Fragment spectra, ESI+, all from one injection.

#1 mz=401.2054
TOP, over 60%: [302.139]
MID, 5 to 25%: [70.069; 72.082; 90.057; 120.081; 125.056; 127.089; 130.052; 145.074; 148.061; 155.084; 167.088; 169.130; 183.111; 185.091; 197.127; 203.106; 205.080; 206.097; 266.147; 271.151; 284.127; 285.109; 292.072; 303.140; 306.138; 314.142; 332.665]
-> Likely formula C17H28N4O7 ([M+H]+, ion C17H29N4O7+). A better scan would help confirm this. Confidence 0.82. tR 0.6 min.
Peak formulas, by exact mass: 72.082 = C4H10N+; 90.057 = C3H8NO2+; 120.081 = C8H10N+; 125.056 = C2H9N2O4+; 148.061 = C5H10NO4+; 155.084 = C12H11+; 185.091 = C8H13N2O3+; 197.127 = C10H17N2O2+; 203.106 = C13H15O2+ (loss of C4H14N4O5); 205.080 = C7H13N2O5+ (loss of C10H16N2O2); 206.097 = C15H12N+ (loss of C2H17N3O7); 285.109 = C12H17N2O6+ (loss of C5H12N2O)
Ranked candidates for C17H28N4O7 [M+H]+: CC(C)C(N)C(=O)N1CCCC1C(=O)NCC(=O)NC(CCC(=O)O)C(=O)O (in silico): 0.16; none of these: 0.84

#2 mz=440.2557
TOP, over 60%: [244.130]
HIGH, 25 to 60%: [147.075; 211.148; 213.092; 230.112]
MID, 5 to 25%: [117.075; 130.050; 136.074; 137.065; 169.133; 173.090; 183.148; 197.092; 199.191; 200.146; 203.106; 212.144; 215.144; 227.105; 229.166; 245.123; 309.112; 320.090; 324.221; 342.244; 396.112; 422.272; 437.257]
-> Likely formula C20H33N5O6 ([M+H]+, ion C20H34N5O6+). A better scan would help confirm this. Confidence 0.76. tR 0.6 min.
Peak formulas, by exact mass: 130.050 = C5H8NO3+; 169.133 = C9H17N2O+; 197.092 = C9H13N2O3+; 199.191 = C10H23N4+; 203.106 = C13H15O2+; 211.148 = C16H19+; 212.144 = C15H18N+; 213.092 = C14H13O2+; 215.144 = C15H19O+; 229.166 = C10H21N4O2+; 230.112 = C9H16N3O4+; 244.130 = C10H18N3O4+ (loss of C10H16N2O2); 245.123 = C9H17N4O4+ (loss of C11H17NO2)
Ranked candidates for C20H33N5O6 [M+H]+: CC(C)C(NC(=O)C1CCCN1)C(=O)N1CCCC1C(=O)NC(CCC(N)=O)C(=O)O (in silico): 0.17; none of these: 0.83

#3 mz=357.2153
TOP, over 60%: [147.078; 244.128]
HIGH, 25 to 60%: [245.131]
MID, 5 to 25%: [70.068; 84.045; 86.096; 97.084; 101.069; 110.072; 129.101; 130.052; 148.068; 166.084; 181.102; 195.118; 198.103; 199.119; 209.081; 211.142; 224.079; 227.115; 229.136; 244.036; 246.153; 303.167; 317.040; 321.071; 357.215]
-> Likely formula C16H28N4O5 ([M+H]+, ion C16H29N4O5+). A better scan would help confirm this. Confidence 0.90. tR 0.9 min.
Peak formulas, by exact mass: 84.045 = C4H6NO+; 86.096 = C5H12N+; 110.072 = C5H8N3+; 129.101 = C6H13N2O+; 147.078 = C5H11N2O3+; 181.102 = C14H13+ (loss of C2H16N4O5); 199.119 = C8H15N4O2+ (loss of C8H14O3); 209.081 = C11H13O4+ (loss of C5H16N4O); 211.142 = C6H19N4O4+ (loss of C10H10O); 227.115 = C9H15N4O3+ (loss of C7H14O2); 229.136 = C14H17N2O+ (loss of C2H12N2O4); 244.128 = C10H18N3O4+ (loss of C6H11NO); 303.167 = C12H23N4O5+ (loss of C4H6); 357.215 = C16H29N4O5+ (precursor)
Ranked candidates for C16H28N4O5 [M+H]+: Ile-Pro-Gln, CCC(C)C(N)C(=O)N1CCCC1C(=O)NC(CCC(N)=O)C(=O)O: 0.10; Leu-Pro-Gln, CC(C)CC(N)C(=O)N1CCCC1C(=O)NC(CCC(N)=O)C(=O)O: 0.07; none of these: 0.83

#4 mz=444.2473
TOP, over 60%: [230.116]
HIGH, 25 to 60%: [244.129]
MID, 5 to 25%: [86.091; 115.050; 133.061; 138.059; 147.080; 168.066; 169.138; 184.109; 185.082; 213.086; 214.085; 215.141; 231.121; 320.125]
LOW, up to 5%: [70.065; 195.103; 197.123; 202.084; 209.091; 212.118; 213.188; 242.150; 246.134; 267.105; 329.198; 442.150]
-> Likely formula C19H33N5O7 ([M+H]+, ion C19H34N5O7+). A better scan would help confirm this. Confidence 0.73. tR 1.0 min.
Peak formulas, by exact mass: 70.065 = C4H8N+; 115.050 = C4H7N2O2+; 133.061 = C4H9N2O3+; 147.080 = C10H11O+; 168.066 = C8H10NO3+; 184.109 = C8H14N3O2+; 195.103 = C11H15O3+; 197.123 = C5H17N4O4+; 209.091 = C10H13N2O3+; 213.086 = C9H13N2O4+; 242.150 = C11H20N3O3+; 244.129 = C10H18N3O4+
Ranked candidates for C19H33N5O7 [M+H]+: CC(C)C(NC(=O)C1CCCN1C(=O)C(NC(=O)C(N)CCC(N)=O)C(C)O)C(=O)O (in silico): 0.10; none of these: 0.90

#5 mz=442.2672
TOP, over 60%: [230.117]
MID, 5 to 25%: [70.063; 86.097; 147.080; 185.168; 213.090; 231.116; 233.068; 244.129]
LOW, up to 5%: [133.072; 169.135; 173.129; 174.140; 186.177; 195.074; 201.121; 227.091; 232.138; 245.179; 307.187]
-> Likely formula C20H35N5O6 ([M+H]+, ion C20H36N5O6+). Confidence 0.83. tR 1.4 min.
Peak formulas, by exact mass: 70.063 = C4H8N+; 86.097 = C5H12N+; 147.080 = C10H11O+; 213.090 = C14H13O2+; 230.117 = C14H16NO2+; 233.068 = C10H9N4O3+; 244.129 = C10H18N3O4+ (loss of C10H18N2O2)
Ranked candidates for C20H35N5O6 [M+H]+: CCC(C)C(N)C(=O)NC(C(=O)N1CCCC1C(=O)NC(CC(N)=O)C(=O)O)C(C)C (in silico): 0.06; CC(C)CC(N)C(=O)NC(C(=O)N1CCCC1C(=O)NC(CC(N)=O)C(=O)O)C(C)C (in silico): 0.04; none of these: 0.90

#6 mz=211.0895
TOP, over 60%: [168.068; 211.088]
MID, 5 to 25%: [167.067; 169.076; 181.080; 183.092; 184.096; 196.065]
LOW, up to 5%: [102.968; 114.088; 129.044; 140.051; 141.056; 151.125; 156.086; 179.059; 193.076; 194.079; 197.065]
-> [M+H]+ of C13H10N2O, probably Pyocyanin, C[n+]1c2ccccc2nc2c([O-])cccc21. Likely class: Diazanaphthalenes. Confidence 0.88. tR 1.5 min.
Peak formulas, by exact mass: 129.044 = C8H5N2+ (loss of C5H6O); 140.051 = C10H6N+ (loss of C3H5NO); 169.076 = C11H9N2+ (loss of C2H2O); 183.092 = C12H11N2+ (loss of CO); 193.076 = C13H9N2+ (loss of H2O); 211.088 = C13H11N2O+ (precursor)
Ranked candidates for C13H10N2O [M+H]+: Pyocyanin, C[n+]1c2ccccc2nc2c([O-])cccc21: 0.88; none of these: 0.12

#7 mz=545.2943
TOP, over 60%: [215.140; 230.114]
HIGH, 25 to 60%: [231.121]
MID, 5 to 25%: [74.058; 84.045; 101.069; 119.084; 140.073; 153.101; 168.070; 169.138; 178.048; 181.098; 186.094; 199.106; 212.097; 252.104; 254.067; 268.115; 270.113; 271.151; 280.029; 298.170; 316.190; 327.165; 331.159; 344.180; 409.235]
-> Likely formula C23H40N6O9 ([M+H]+, ion C23H41N6O9+). A better scan would help confirm this. Confidence 0.90. tR 1.7 min.
Peak formulas, by exact mass: 84.045 = C4H6NO+; 119.084 = C9H11+; 181.098 = C9H13N2O2+; 230.114 = C9H16N3O4+; 252.104 = C16H14NO2+; 270.113 = C16H16NO3+; 280.029 = C9H6N5O6+; 298.170 = C9H24N5O6+
Ranked candidates for C23H40N6O9 [M+H]+: CC(C)C(NC(=O)C1CCCN1C(=O)C(NC(=O)C(CCC(N)=O)NC(=O)C(N)C(C)O)C(C)O)C(=O)O (in silico): 0.18; none of these: 0.82

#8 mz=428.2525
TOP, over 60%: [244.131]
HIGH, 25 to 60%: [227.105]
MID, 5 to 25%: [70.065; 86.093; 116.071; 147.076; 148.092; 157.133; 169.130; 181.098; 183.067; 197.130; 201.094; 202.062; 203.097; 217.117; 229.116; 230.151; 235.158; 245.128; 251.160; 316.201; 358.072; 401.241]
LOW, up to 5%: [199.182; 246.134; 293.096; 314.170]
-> Likely formula C19H33N5O6 ([M+H]+, ion C19H34N5O6+). Likely class: Polypeptides. A better scan would help confirm this. Confidence 0.88. tR 1.7 min.
Peak formulas, by exact mass: 70.065 = C4H8N+; 116.071 = C5H10NO2+; 147.076 = C5H11N2O3+; 157.133 = C8H17N2O+; 181.098 = C9H13N2O2+; 183.067 = C10H7N4+; 197.130 = C10H17N2O2+; 199.182 = C11H23N2O+; 202.062 = C10H8N3O2+; 217.117 = C9H17N2O4+; 230.151 = C10H20N3O3+ (loss of C9H14N2O3); 244.131 = C10H18N3O4+ (loss of C9H16N2O2); 251.160 = C10H23N2O5+ (loss of C9H11N3O); 314.170 = C14H24N3O5+ (loss of C5H10N2O); 401.241 = C18H33N4O6+ (loss of HCN)
Ranked candidates for C19H33N5O6 [M+H]+: CCC(C)C(NC(=O)C(C)N)C(=O)N1CCCC1C(=O)NC(CCC(N)=O)C(=O)O (in silico): 0.11; CC(C)CC(NC(=O)C(C)N)C(=O)N1CCCC1C(=O)NC(CCC(N)=O)C(=O)O (in silico): 0.07; none of these: 0.82

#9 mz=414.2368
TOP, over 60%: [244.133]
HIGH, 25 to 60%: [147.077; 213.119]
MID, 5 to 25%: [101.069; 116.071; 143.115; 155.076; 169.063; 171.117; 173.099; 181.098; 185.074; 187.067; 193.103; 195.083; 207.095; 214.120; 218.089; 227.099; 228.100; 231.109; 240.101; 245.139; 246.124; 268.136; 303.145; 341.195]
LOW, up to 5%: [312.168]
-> Likely formula C18H31N5O6 ([M+H]+, ion C18H32N5O6+). A better scan would help confirm this. Confidence 0.93. tR 1.7 min.
Peak formulas, by exact mass: 116.071 = C5H10NO2+; 147.077 = C5H11N2O3+; 171.117 = C13H15+; 181.098 = C9H13N2O2+; 193.103 = C15H13+; 213.119 = C5H17N4O5+; 218.089 = C6H12N5O4+ (loss of C12H20O2); 227.099 = C5H15N4O6+ (loss of C13H17N); 231.109 = C8H15N4O4+ (loss of C10H17NO2); 240.101 = C15H14NO2+ (loss of C3H18N4O4); 244.133 = C15H18NO2+ (loss of C3H14N4O4); 303.145 = C15H19N4O3+ (loss of C3H13NO3); 312.168 = C13H22N5O4+ (loss of C5H10O2)
Ranked candidates for C18H31N5O6 [M+H]+: CCC(C)C(NC(=O)CN)C(=O)N1CCCC1C(=O)NC(CCC(N)=O)C(=O)O (in silico): 0.11; CC(C)CC(NC(=O)CN)C(=O)N1CCCC1C(=O)NC(CCC(N)=O)C(=O)O (in silico): 0.07; none of these: 0.82

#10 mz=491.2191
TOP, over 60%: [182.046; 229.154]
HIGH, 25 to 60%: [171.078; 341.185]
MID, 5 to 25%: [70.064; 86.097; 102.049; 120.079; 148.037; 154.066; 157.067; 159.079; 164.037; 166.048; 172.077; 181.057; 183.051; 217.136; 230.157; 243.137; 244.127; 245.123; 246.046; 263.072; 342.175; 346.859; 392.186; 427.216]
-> Tentative composition C20H35N4O8S+. Confidence 0.64. tR 1.8 min.
Peak formulas, by exact mass: 70.064 = C4H8N+; 86.097 = C5H12N+; 157.067 = C8H13OS+; 164.037 = C5H10NO3S+; 171.078 = C7H11N2O3+; 229.154 = C11H21N2O3+; 243.137 = C16H19O2+; 244.127 = C10H18N3O4+; 342.175 = C17H28NO4S+ (loss of C3H7N3O4)

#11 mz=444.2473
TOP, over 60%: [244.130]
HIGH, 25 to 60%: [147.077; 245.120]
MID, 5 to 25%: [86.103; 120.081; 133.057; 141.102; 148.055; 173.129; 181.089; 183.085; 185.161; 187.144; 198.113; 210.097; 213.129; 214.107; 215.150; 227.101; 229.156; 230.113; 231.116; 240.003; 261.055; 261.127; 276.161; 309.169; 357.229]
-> Likely formula C19H33N5O7 ([M+H]+, ion C19H34N5O7+). A better scan would help confirm this. Confidence 0.85. tR 1.9 min.
Peak formulas, by exact mass: 120.081 = C8H10N+; 141.102 = C7H13N2O+; 147.077 = C5H11N2O3+; 173.129 = C8H17N2O2+; 183.085 = C6H15O6+; 187.144 = C9H19N2O2+; 198.113 = C10H16NO3+; 213.129 = C15H17O+; 215.150 = C9H19N4O2+; 230.113 = C9H16N3O4+; 244.130 = C10H18N3O4+; 276.161 = C16H22NO3+ (loss of C3H12N4O4)

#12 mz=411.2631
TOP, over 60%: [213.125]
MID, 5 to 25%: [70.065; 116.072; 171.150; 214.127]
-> [M+H]+ of C20H34N4O5; probably CC(C)C(N)C(=O)NC(C(=O)N1CCCC1C(=O)N1CCCC1C(=O)O)C(C)C or a near isomer. Likely class: Polypeptides. Confidence 0.74. tR 1.9 min.
Peak formulas, by exact mass: 70.065 = C4H8N+; 116.072 = C5H10NO2+; 171.150 = C9H19N2O+
Ranked candidates for C20H34N4O5 [M+H]+: CC(C)C(N)C(=O)NC(C(=O)N1CCCC1C(=O)N1CCCC1C(=O)O)C(C)C: 0.74; none of these: 0.26

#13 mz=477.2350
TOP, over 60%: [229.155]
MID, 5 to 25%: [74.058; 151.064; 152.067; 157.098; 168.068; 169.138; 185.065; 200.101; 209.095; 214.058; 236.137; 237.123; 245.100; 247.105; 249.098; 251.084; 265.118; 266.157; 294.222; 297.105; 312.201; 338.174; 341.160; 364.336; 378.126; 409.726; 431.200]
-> Tentative composition C20H37N4O7S+. A better scan would help confirm this. Confidence 0.65. tR 1.9 min.
Peak formulas, by exact mass: 157.098 = C7H13N2O2+; 168.068 = C5H14NO3S+; 200.101 = C8H14N3O3+; 229.155 = C11H21N2O3+; 237.123 = C12H17N2O3+; 265.118 = C13H17N2O4+; 297.105 = C13H17N2O6+ (loss of C7H20N2OS); 431.200 = C18H31N4O6S+ (loss of C2H6O)

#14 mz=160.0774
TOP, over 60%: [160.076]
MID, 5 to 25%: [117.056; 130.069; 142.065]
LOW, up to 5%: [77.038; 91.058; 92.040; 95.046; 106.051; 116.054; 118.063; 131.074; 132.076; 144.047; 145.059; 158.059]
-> Likely formula C10H9NO ([M+H]+, ion C10H10NO+). tR 1.9 min.

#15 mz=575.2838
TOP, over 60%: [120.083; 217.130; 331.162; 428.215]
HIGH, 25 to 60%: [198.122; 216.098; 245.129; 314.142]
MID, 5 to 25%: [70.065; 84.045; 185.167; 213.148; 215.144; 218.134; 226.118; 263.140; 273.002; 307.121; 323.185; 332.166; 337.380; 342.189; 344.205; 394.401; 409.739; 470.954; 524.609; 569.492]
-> [M+H]+ of C27H38N6O8; a weak lead is NC(=O)CCC(NC(=O)C1CCCN1C(=O)C1CCCN1C(=O)C(N)Cc1ccccc1)C(=O)NC(CO)C(=O)O or something close to it. A better scan would help confirm this. Confidence 0.66. tR 1.9 min.
Peak formulas, by exact mass: 70.065 = C4H8N+; 84.045 = C4H6NO+; 185.167 = C10H21N2O+; 198.122 = C9H16N3O2+; 215.144 = C15H19O+; 216.098 = C8H14N3O4+; 217.130 = C8H17N4O3+; 226.118 = C10H16N3O3+; 245.129 = C14H17N2O2+; 263.140 = C14H19N2O3+
Ranked candidates for C27H38N6O8 [M+H]+: NC(=O)CCC(NC(=O)C1CCCN1C(=O)C1CCCN1C(=O)C(N)Cc1ccccc1)C(=O)NC(CO)C(=O)O: 0.66; none of these: 0.34

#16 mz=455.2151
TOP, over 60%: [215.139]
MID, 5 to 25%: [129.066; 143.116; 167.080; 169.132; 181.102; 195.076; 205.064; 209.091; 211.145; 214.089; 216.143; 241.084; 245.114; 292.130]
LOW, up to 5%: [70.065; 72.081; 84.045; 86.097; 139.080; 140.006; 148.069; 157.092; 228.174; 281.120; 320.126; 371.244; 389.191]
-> Likely formula C20H30N4O8 ([M+H]+, ion C20H31N4O8+). Likely class: Polypeptides. A better scan would help confirm this. Confidence 0.88. tR 2.0 min.
Peak formulas, by exact mass: 70.065 = C4H8N+; 84.045 = C4H6NO+; 129.066 = C5H9N2O2+; 167.080 = C8H11N2O2+; 169.132 = C9H17N2O+; 181.102 = C14H13+; 195.076 = C9H11N2O3+; 205.064 = C15H9O+; 209.091 = C10H13N2O3+; 211.145 = C11H19N2O2+; 215.139 = C10H19N2O3+; 245.114 = C10H17N2O5+; 320.126 = C15H18N3O5+ (loss of C5H13NO3)
Ranked candidates for C20H30N4O8 [M+H]+: CC(C)C(NC(=O)C1CCCN1C(=O)C(CCC(=O)O)NC(=O)C1CCC(=O)N1)C(=O)O (in silico): 0.18; none of these: 0.82

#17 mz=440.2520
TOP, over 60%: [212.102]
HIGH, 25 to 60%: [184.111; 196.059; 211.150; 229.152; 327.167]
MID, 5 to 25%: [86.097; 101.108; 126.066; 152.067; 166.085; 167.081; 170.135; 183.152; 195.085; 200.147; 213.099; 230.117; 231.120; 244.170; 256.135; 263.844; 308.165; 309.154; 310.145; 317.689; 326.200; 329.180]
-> Likely formula C20H33N5O6 ([M+H]+, ion C20H34N5O6+). A better scan would help confirm this. Confidence 0.91. tR 2.0 min.
Peak formulas, by exact mass: 86.097 = C5H12N+; 101.108 = C5H13N2+; 126.066 = C5H8N3O+; 152.067 = C3H10N3O4+; 166.085 = C9H12NO2+; 167.081 = C8H11N2O2+; 184.111 = C13H14N+; 195.085 = C7H15O6+; 211.150 = C16H19+; 212.102 = C9H14N3O3+; 213.099 = C8H13N4O3+; 229.152 = C11H21N2O3+; 230.117 = C14H16NO2+; 244.170 = C16H22NO+ (loss of C4H12N4O5); 309.154 = C14H21N4O4+ (loss of C6H13NO2); 329.180 = C14H25N4O5+ (loss of C6H9NO)
Ranked candidates for C20H33N5O6 [M+H]+: CCC(C)C(N)C(=O)N1CCCC1C(=O)NC(CC(N)=O)C(=O)N1CCCC1C(=O)O (in silico): 0.06; CC(C)CC(N)C(=O)N1CCCC1C(=O)NC(CC(N)=O)C(=O)N1CCCC1C(=O)O (in silico): 0.05; none of these: 0.89

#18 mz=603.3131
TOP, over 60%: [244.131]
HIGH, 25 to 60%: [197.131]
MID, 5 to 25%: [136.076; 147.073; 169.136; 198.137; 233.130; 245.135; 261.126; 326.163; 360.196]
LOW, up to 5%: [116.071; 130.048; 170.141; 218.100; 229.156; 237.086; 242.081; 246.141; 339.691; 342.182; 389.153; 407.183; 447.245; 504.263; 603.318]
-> [M+H]+ of C29H42N6O8; probably CC(C)C(N)C(=O)N1CCCC1C(=O)NC(Cc1ccc(O)cc1)C(=O)N1CCCC1C(=O)NC(CCC(N)=O)C(=O)O or a near isomer. A better scan would help confirm this. Confidence 0.73. tR 2.0 min.
Peak formulas, by exact mass: 136.076 = C8H10NO+; 197.131 = C15H17+; 233.130 = C13H17N2O2+; 242.081 = C14H12NO3+; 603.318 = C29H43N6O8+ (precursor)
Ranked candidates for C29H42N6O8 [M+H]+: CC(C)C(N)C(=O)N1CCCC1C(=O)NC(Cc1ccc(O)cc1)C(=O)N1CCCC1C(=O)NC(CCC(N)=O)C(=O)O: 0.73; none of these: 0.27

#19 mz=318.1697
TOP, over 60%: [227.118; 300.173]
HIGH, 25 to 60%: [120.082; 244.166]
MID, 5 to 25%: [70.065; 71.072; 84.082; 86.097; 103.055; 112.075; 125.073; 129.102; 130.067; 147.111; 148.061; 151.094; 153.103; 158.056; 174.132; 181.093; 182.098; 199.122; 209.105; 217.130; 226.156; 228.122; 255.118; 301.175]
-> Tentative composition C18H24NO4+. A better scan would help confirm this. Much of the strong signal is not assigned to this ion. tR 2.0 min.

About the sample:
Organism or sample type: Pseudomonas aeruginosa
Acquired on: microTOF LC
Preparation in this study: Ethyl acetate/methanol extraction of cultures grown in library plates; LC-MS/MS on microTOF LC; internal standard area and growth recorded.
Strain: PA14
Extract: ethyl acetate/methanol
Genotype: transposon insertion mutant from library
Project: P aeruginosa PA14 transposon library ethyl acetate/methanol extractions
Keywords: proteomics
